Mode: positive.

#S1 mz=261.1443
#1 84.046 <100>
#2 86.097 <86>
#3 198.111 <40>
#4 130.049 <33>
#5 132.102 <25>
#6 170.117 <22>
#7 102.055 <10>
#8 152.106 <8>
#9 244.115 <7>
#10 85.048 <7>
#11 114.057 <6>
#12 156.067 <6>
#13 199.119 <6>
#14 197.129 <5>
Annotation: Best ion formula, uncertain: C11H21N2O5+. This spectrum alone may not be enough to confirm it. Confidence 0.68. Observed at 1.0 min.
Annotated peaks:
  m/z 197.129 C10H17N2O2+ (loss of CH2O2 + H2O)
  m/z 170.117 C9H16NO2+ (loss of C2H5NO3)
  m/z 132.102 C6H14NO2+ (loss of C5H7NO3)
  m/z 130.049 C5H8NO3+ (loss of C6H13NO2)
  m/z 102.055 C4H8NO2+ (loss of C7H13NO3)
  m/z 86.097 C5H12N+ (loss of C6H9NO5)

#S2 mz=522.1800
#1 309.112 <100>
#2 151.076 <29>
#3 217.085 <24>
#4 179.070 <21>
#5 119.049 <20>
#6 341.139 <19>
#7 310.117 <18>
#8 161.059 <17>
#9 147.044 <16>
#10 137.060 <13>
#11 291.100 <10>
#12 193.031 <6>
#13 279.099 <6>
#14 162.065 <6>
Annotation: Fragments with one fitting formula: 151.076 C9H11O2+, 137.060 C8H9O2+. Observed at 3.5 min.

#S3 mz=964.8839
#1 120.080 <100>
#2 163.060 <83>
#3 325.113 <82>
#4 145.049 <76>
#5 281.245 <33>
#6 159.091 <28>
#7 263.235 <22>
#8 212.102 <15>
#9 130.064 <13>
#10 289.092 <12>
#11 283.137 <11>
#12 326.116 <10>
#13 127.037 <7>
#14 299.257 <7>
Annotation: Fragments with one fitting formula: 159.091 C10H11N2+, 120.080 C8H10N+. Observed at 4.6 min.

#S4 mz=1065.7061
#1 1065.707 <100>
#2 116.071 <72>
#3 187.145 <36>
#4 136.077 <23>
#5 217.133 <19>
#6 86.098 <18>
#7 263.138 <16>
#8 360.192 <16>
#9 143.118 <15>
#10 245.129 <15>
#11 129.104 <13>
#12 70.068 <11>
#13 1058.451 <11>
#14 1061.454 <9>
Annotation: Fragments with one fitting formula: 143.118 C7H15N2O+, 116.071 C5H10NO2+. Observed at 4.5 min.

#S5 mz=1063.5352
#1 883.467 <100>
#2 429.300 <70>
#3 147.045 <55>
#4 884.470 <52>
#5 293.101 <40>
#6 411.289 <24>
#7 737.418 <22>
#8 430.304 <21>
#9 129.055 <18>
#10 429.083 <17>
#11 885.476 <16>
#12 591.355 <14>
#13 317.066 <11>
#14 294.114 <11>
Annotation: Ion C51H83O23+, likely [M+H-H2O]+ of C51H84O24; structure open. A better scan would help confirm this. Confidence 0.76. Observed at 3.8 min.
Annotated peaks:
  m/z 883.467 C45H71O17+ (loss of C6H12O6)
  m/z 737.418 C32H65O18+
  m/z 429.300 C27H41O4+
  m/z 429.083 C21H17O10+
  m/z 411.289 C27H39O3+
  m/z 317.066 C16H13O7+
  m/z 293.101 C15H17O6+
  m/z 147.045 C9H7O2+
  m/z 129.055 C6H9O3+

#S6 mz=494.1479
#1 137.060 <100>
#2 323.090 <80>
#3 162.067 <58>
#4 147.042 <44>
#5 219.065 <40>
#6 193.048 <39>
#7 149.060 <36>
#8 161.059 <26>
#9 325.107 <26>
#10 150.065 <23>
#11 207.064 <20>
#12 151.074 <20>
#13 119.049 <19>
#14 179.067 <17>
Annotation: Best ion formula, uncertain: C23H28NO9S+. Confidence 0.78. Observed at 3.0 min.
Annotated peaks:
  m/z 325.107 C19H17O5+ (loss of C4H11NO4S)
  m/z 323.090 C19H15O5+ (loss of C4H13NO4S)
  m/z 219.065 C12H11O4+
  m/z 207.064 C11H11O4+
  m/z 193.048 C10H9O4+
  m/z 162.067 C10H10O2+•
  m/z 161.059 C10H9O2+
  m/z 151.074 C9H11O2+
  m/z 149.060 C9H9O2+
  m/z 137.060 C8H9O2+
  m/z 119.049 C8H7O+

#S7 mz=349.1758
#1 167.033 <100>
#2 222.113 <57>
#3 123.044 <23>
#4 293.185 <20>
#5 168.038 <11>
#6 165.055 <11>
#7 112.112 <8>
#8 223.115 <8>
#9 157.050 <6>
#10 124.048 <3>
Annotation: Candidate ion formulas, none certain: C18H25N2O5+ (77% of fragment height). If right, neutral C18H24N2O5, [M+H]+. Assuming C18H25N2O5+: main product ions: 293.185 C16H25N2O3+, 222.113 C12H16NO3+, 167.033 C8H7O4+, 165.055 C9H9O3+, 157.050 C7H9O4+, 123.044 C7H7O2+, 112.112 C7H14N+. Observed at 3.1 min.

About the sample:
Source: Solanum tuberosum
Instrument: maXis
Preparation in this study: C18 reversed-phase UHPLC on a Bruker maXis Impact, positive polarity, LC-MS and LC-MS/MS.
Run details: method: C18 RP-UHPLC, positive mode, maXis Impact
Title: Food potato 2018
Keywords: Food, potato
